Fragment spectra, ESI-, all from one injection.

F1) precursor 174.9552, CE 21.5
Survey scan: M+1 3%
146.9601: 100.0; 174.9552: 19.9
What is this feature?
Likely inorganic or metal-containing ion. Estimated probability 0.80. Observed at 25 s.

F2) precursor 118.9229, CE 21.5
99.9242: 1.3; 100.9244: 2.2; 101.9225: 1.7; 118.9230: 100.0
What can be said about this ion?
Likely inorganic or metal-containing ion. Estimated probability 0.80. Observed at 26 s.

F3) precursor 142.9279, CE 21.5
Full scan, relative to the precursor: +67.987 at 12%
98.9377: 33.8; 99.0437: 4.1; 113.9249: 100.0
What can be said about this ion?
Likely inorganic or metal-containing ion. Estimated probability 0.80. Observed at 26 s.

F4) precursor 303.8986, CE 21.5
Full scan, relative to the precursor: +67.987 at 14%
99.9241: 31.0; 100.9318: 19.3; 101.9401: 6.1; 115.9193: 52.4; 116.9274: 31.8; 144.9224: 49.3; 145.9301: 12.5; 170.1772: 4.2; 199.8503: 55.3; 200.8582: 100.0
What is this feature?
Likely inorganic or metal-containing ion. Estimated probability 0.80. Observed at 26 s.

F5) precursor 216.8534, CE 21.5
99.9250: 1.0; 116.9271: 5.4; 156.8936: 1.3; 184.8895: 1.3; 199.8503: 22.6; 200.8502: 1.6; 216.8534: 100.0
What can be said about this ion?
Likely inorganic or metal-containing ion. Estimated probability 0.80. Observed at 26 s.

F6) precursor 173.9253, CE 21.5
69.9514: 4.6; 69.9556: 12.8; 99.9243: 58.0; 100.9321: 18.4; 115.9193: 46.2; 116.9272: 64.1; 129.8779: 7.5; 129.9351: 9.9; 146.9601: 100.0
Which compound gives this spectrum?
Likely inorganic or metal-containing ion. Estimated probability 0.80. Observed at 26 s.

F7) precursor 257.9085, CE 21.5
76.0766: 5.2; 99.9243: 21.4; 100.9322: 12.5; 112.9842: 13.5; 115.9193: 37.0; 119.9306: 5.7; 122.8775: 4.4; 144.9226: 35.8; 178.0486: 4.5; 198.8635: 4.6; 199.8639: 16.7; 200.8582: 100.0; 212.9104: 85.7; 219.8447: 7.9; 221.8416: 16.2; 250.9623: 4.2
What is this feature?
Likely inorganic or metal-containing ion. Estimated probability 0.80. Observed at 26 s.

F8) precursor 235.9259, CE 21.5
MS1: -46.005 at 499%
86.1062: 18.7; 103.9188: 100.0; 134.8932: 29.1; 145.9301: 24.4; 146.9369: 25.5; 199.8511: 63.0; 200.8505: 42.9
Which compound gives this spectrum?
Likely inorganic or metal-containing ion. Estimated probability 0.80. Observed at 26 s.

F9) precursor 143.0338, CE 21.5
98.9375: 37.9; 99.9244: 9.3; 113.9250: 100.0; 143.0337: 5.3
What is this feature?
Likely inorganic or metal-containing ion. Estimated probability 0.80. The spectrum may be mixed. Observed at 26 s.

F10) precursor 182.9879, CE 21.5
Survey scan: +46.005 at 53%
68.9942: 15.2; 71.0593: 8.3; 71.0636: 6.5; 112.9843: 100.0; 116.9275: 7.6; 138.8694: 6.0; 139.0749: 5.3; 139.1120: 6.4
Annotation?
Likely inorganic or metal-containing ion. Estimated probability 0.80. Observed at 26 s.

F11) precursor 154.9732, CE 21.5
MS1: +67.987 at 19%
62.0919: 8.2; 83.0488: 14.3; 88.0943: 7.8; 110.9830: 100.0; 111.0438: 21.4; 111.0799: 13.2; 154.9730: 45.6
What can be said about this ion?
Likely inorganic or metal-containing ion. Estimated probability 0.80. Observed at 26 s.

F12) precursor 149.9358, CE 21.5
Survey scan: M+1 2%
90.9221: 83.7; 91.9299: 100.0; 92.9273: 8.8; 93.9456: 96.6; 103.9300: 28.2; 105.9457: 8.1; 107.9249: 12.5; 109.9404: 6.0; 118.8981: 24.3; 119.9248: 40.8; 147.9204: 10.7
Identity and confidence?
Likely inorganic or metal-containing ion. Estimated probability 0.80. Observed at 27 s.

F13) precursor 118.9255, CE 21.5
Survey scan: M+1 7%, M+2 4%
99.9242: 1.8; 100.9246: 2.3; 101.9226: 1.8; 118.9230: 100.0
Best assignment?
Likely inorganic or metal-containing ion. Estimated probability 0.80. Observed at 27 s.

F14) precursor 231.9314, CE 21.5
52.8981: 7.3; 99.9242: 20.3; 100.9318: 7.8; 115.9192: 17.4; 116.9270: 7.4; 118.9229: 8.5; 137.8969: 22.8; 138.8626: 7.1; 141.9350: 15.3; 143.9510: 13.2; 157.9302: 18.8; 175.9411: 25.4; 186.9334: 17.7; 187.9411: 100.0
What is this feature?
Likely inorganic or metal-containing ion. Estimated probability 0.80. Observed at 27 s.

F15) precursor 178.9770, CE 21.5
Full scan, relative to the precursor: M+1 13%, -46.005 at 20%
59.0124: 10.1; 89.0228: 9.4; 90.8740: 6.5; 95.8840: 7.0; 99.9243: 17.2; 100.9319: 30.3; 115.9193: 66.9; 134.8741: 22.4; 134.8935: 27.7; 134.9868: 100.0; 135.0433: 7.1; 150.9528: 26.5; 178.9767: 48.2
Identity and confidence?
Likely inorganic or metal-containing ion. Estimated probability 0.80. Observed at 28 s.

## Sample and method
Organism: Solanum lycopersicum
Mass spectrometer: Thermo Q Exactive Plus Orbitrap
Preparation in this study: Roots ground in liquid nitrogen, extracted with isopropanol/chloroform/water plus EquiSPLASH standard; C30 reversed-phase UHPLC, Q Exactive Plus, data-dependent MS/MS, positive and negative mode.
Strain: Moneymaker
Material: roots
Extract: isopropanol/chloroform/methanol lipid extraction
Method: C30 reversed phase, negative mode
Treatment: control (no waterlogging)
Study: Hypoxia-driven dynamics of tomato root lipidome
